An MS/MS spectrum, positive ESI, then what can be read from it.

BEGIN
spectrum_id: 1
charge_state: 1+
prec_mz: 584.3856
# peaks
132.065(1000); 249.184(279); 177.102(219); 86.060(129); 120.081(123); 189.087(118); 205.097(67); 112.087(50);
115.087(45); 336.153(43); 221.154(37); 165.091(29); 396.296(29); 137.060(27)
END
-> Low-mass fragments fit 132.065 C5H10NO3+, 120.081 C8H10N+, 112.087 C5H10N3+, 86.060 C4H8NO+. Retention 4.0 min.

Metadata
Organism: Pseudomonas
Acquired on: Q Exactive
Study design: Bioactivity-guided fractionation of a crude Pseudomonas extract. The extract was separated by solid-phase extraction steps and numbered fractions, which were analysed by LC-MS/MS.
Fraction: 11
Data set: Fractions Pseudomonas
Tags: Bioactivity guided fractionation
